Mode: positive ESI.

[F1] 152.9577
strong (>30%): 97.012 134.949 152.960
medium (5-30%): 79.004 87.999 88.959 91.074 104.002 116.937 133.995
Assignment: Precursor loses H2O to 134.949, 2 H2O to 116.937. Eluted at 80 s.

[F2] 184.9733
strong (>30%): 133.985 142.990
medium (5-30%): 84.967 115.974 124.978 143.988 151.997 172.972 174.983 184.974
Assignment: Reads as inorganic or metal-containing ion. Eluted at 81 s.

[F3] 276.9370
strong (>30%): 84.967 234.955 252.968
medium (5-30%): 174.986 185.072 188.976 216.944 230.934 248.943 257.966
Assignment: Reads as inorganic or metal-containing ion. A better scan would help confirm this. Eluted at 86 s.

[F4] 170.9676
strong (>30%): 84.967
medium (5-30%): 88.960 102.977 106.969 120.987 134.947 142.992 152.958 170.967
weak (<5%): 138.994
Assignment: Reads as inorganic or metal-containing ion. Eluted at 89 s.

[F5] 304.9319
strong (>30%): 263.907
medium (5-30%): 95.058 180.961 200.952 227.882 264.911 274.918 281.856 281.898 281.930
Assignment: Reads as inorganic or metal-containing ion. A better scan would help confirm this. Eluted at 92 s.

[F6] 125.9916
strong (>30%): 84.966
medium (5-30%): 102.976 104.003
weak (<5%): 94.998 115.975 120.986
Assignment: Reads as inorganic or metal-containing ion. Eluted at 94 s.

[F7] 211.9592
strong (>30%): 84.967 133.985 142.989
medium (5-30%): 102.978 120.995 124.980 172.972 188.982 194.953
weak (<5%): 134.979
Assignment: Reads as inorganic or metal-containing ion. Eluted at 100 s.

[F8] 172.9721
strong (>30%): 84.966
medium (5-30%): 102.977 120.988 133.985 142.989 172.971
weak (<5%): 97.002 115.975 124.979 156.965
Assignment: Reads as inorganic or metal-containing ion. Eluted at 102 s.

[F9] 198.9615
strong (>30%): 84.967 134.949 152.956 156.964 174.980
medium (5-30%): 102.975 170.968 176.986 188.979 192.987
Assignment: Reads as inorganic or metal-containing ion. A better scan would help confirm this. Eluted at 103 s.

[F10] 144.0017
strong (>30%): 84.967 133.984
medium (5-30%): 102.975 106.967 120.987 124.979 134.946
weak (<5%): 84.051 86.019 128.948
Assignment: Reads as inorganic or metal-containing ion. Eluted at 105 s.

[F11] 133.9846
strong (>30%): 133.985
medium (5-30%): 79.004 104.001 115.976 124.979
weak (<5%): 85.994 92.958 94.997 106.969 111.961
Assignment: Reads as inorganic or metal-containing ion. A better scan would help confirm this. Eluted at 108 s.

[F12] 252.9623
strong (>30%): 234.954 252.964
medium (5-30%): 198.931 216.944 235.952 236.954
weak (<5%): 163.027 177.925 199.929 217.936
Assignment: Reads as inorganic or metal-containing ion. Eluted at 109 s.

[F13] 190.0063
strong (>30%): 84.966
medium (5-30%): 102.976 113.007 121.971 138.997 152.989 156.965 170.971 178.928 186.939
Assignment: Reads as inorganic or metal-containing ion. A better scan would help confirm this. Eluted at 109 s.

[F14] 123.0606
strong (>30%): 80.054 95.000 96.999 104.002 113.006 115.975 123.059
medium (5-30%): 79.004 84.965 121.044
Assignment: Not annotated. Eluted at 110 s.

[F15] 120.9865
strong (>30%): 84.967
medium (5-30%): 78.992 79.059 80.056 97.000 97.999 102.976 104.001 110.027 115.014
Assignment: Precursor loses H2O to 102.976, 2 H2O to 84.967. Eluted at 112 s.

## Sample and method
Source: Mus musculus
MS platform: impact
Run details: extract: organic (dichloromethane:methanol 3:1); material: ear tissue, lesion-adjacent edge or matched edge; treatment: uninfected control; time: 8 weeks post-infection
Project: Leishmania major ear infection Apr 2017
